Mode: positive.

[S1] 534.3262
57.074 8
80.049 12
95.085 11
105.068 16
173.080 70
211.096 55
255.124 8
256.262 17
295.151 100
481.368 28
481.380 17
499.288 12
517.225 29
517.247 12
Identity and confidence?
Losses from the precursor: H2O + NH3 to 499.288. By mass alone: 80.049 C5H6N+. Formula: undetermined. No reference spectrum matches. Retention time: 7.7 min.

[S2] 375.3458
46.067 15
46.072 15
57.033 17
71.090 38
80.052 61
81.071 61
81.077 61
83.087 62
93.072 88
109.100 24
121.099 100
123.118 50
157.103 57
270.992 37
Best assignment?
By mass alone: 123.118 C9H15+, 81.071 C6H9+, 57.033 C3H5O+. Formula: undetermined. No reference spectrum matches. Retention time: 8.0 min.

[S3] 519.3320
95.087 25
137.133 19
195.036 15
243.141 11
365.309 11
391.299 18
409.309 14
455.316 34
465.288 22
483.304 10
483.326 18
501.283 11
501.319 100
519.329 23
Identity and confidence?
Tentative composition C30H47O7+. (p = 0.81). Retention time: 7.8 min.
Chance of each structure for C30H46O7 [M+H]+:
- Corosin, CC1CCC2(C(=O)O)CCC3(C)C(=CCC4C5(C)CC(O)C(O)C(C)(C(=O)O)C5CCC43C)C2C1(C)O, p=9%
- CC1(C)CCC2(C(=O)O)CCC3(C)C(=CCC4C5(C)CC(O)C(O)C(C)(C(=O)O)C5CCC43C)C2C1O, p=3%
- other, p=88%
Annotated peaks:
- 519.329 = precursor
- 501.319 = C30H45O6+ (H2O lost)
- 465.288 = C26H41O7+ (C4H6 lost)
- 455.316 = C29H43O4+ (CH2O2 + H2O lost)
- 409.309 = C28H41O2+
- 391.299 = C28H39O+
- 137.133 = C10H17+
- 95.087 = C7H11+

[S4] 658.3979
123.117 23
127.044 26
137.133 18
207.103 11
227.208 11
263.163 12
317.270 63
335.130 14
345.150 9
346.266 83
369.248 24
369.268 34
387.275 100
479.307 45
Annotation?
By mass alone: 137.133 C10H17+, 123.117 C9H15+. Formula: undetermined. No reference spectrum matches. Retention time: 7.7 min.

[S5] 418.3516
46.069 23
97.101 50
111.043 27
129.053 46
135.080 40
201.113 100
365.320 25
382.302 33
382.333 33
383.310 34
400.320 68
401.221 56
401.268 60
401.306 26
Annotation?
Losses from the precursor: 2 H2O to 382.333. By mass alone: 97.101 C7H13+. Formula: undetermined. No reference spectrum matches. Retention time: 7.9 min.

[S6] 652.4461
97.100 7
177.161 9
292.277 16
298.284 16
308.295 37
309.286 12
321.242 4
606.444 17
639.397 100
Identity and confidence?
Losses from the precursor: CH2O2 to 606.444. By mass alone: 97.100 C7H13+. Formula: undetermined. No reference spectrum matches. Retention time: 7.6 min.

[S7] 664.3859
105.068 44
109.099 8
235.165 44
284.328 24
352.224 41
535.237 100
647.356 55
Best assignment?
Tentative composition C40H50N5O4+. (p = 0.52). Retention time: 8.1 min.
Annotated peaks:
- 647.356 = C40H47N4O4+ (NH3 lost)
- 535.237 = C32H31N4O4+
- 235.165 = C10H23N2O4+

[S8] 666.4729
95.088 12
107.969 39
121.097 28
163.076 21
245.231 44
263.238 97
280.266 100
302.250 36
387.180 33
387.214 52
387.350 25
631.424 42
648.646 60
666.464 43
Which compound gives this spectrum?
Formula: undetermined. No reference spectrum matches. Retention time: 8.4 min.

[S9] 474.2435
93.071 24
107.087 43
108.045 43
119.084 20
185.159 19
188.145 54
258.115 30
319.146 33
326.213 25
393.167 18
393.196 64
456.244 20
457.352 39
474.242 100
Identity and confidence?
By mass alone: 107.087 C8H11+, 93.071 C7H9+. Formula: undetermined. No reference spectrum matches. Retention time: 7.8 min.

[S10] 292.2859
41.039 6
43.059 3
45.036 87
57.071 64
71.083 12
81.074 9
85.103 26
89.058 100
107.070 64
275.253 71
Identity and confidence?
By mass alone: 107.070 C4H11O3+, 57.071 C4H9+, 41.039 C3H5+. Formula: undetermined. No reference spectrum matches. Retention time: 8.2 min.

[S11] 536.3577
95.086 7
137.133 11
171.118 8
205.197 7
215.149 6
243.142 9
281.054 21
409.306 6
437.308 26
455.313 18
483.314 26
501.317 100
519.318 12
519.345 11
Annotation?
Tentative composition C30H50NO7+. (p = 0.60). Retention time: 7.9 min.
Annotated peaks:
- 501.317 = C30H45O6+ (H2O + NH3 lost)
- 483.314 = C30H43O5+ (2 H2O + NH3 lost)
- 455.313 = C29H43O4+ (CH7NO3 lost)
- 437.308 = C29H41O3+ (CH9NO4 lost)
- 205.197 = C15H25+
- 171.118 = C13H15+
- 137.133 = C10H17+
- 95.086 = C7H11+

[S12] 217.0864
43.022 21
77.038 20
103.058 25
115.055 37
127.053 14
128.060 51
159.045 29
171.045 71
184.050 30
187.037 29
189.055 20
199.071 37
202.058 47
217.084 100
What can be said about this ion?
Composition C13H13O3+; not identified further. This scan alone may not settle the call. Some main peaks are unassigned, so the spectrum may be mixed. Retention time: 7.7 min.

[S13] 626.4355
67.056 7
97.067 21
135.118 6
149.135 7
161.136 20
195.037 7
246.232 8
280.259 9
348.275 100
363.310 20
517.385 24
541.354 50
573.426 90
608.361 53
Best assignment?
By mass alone: 135.118 C10H15+. Formula: undetermined. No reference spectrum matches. Retention time: 8.0 min.

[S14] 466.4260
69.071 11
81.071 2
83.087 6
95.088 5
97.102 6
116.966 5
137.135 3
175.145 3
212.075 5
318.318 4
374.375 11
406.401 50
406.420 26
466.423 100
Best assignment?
Tentative formulas, best first: C29H56NO3+ (score 0.77, explains 59%). If right, neutral C29H55NO3, [M+H]+. If C29H56NO3+: peaks explained: 406.401 C27H52NO+, 374.375 C26H48N+, 318.318 C22H40N+, 97.102 C7H13+, 83.087 C6H11+. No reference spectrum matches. Retention time: 7.7 min.

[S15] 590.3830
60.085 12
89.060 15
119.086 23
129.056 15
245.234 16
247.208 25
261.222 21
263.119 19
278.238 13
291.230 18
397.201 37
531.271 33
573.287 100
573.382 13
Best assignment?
By mass alone: 119.086 C9H11+, 89.060 C4H9O2+. Formula: undetermined. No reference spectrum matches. Retention time: 8.1 min.

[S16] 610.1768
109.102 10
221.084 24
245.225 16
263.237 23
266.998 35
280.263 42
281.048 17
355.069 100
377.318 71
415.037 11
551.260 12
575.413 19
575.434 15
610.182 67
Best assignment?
By mass alone: 109.102 C8H13+. Formula: undetermined. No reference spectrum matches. Retention time: 8.6 min.

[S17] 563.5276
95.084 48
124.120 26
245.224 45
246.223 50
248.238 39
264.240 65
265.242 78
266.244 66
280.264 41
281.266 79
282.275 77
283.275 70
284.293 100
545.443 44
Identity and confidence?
Formula: undetermined. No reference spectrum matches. Retention time: 8.4 min.

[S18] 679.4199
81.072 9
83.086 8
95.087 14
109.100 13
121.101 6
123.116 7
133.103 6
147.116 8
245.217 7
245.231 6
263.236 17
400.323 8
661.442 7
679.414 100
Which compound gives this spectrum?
[M+Na]+ of C39H60O8; best candidate, uncertain: CC(C)(C)c1cc(CCC(=O)OCC(CO)(CO)COC(=O)CCc2cc(C(C)(C)C)c(O)c(C(C)(C)C)c2)cc(C(C)(C)C)c1O. Class: Benzene and substituted derivatives. Another ion of the same compound would help confirm this. (p = 0.68). Retention time: 8.3 min.
Annotated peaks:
- 679.414 = precursor
- 147.116 = C11H15+
- 121.101 = C9H13+
- 109.100 = C8H13+
- 95.087 = C7H11+
- 83.086 = C6H11+

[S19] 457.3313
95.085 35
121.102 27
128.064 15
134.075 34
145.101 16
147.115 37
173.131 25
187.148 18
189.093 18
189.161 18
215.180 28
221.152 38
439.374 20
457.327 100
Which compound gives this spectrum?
Tentative composition C29H45O4+. (p = 0.60). Retention time: 7.9 min.
Chance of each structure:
- CC(C)=CCCC1=C2C(CC3(C)C2CC(O)C2C4(C)CCC(O)C(C)C4CCC23C)OC1=O as [M+H]+, p=19%
- 16-Desacetylfusidic acid, CC(C)=CCCC(C(=O)O)=C1C(O)CC2(C)C1CC(O)C1C3(C)CCC(O)C(C)C3CCC12C as [M+H-H2O]+, p=5%
- other, p=76%
Annotated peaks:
- 457.327 = precursor
- 221.152 = C14H21O2+
- 215.180 = C16H23+
- 187.148 = C14H19+
- 173.131 = C13H17+
- 147.115 = C11H15+
- 145.101 = C11H13+
- 121.102 = C9H13+
- 95.085 = C7H11+

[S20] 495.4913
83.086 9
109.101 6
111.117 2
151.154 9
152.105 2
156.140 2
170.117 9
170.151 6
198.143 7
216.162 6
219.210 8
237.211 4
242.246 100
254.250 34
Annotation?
Tentative composition C31H63N2O2+. (p = 0.80). Retention time: 8.2 min.
Chance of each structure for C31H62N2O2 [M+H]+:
- N-[(pentadecanoylamino)methyl]pentadecanamide, CCCCCCCCCCCCCCC(=O)NCNC(=O)CCCCCCCCCCCCCC, p=24%
- other, p=76%
Annotated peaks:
- 254.250 = C16H32NO+
- 242.246 = C15H32NO+
- 219.210 = C16H27+
- 170.117 = C9H16NO2+
- 109.101 = C8H13+
- 83.086 = C6H11+

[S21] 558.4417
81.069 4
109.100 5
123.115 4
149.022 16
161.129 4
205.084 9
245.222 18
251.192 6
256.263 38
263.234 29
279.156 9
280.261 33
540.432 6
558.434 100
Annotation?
Tentative composition C31H60NO7+. The call may need more than this one scan. (p = 0.56). Retention time: 8.4 min.
Annotated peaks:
- 558.434 = precursor
- 280.261 = C18H34NO+
- 256.263 = C16H34NO+
- 149.022 = C8H5O3+
- 109.100 = C8H13+
- 81.069 = C6H9+

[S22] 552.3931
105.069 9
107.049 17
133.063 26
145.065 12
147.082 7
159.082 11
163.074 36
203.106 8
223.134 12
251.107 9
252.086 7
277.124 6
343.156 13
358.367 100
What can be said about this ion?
Tentative formulas, best first: C28H58NO7S+ (score 0.08, explains 90%). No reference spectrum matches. Retention time: 7.9 min.

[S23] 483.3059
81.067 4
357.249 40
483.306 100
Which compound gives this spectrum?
Tentative composition C28H44NaO5+. Another ion of the same compound would help confirm this. Retention time: 8.5 min.

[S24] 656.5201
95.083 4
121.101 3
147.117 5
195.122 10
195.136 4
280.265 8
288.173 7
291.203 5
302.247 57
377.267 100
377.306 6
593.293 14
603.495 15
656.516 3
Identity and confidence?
Tentative formulas, best first: C36H70N3O7+ (score 0.15, explains 88%). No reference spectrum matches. Retention time: 8.4 min.

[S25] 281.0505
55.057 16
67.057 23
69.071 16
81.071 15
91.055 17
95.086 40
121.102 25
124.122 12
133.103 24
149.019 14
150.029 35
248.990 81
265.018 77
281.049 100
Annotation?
By mass alone: 95.086 C7H11+, 91.055 C7H7+, 81.071 C6H9+. Formula: undetermined. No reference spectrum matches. Retention time: 8.1 min.

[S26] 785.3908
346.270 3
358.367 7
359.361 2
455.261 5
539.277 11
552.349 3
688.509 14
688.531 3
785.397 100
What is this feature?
Composition C37H62NaO16+; not identified further. Another ion of the same compound would help confirm this. Retention time: 7.9 min.

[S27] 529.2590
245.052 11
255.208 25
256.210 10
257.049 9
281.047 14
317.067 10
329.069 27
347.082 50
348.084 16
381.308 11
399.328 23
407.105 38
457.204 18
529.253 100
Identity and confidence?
Formula: undetermined. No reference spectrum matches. Retention time: 7.7 min.

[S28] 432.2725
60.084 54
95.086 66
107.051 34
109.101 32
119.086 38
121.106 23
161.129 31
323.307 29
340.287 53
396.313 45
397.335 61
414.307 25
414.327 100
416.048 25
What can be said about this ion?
By mass alone: 119.086 C9H11+, 109.101 C8H13+, 95.086 C7H11+. Formula: undetermined. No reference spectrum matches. Retention time: 8.2 min.

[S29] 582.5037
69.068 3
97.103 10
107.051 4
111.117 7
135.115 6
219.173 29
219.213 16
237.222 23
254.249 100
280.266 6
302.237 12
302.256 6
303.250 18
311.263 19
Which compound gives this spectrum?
Tentative composition C35H68NO5+. This scan alone may not settle the call. (p = 0.70). Retention time: 8.3 min.
Annotated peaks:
- 280.266 = C18H34NO+
- 254.249 = C16H32NO+
- 237.222 = C16H29O+
- 219.173 = C15H23O+
- 111.117 = C8H15+

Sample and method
Source given for the study: unidentified soil organisms
Mass spectrometer: TripleTOF 5600
Material: soil
Method: positive mode, TripleTOF 5600
Project: Nitrogen deposition soil samples
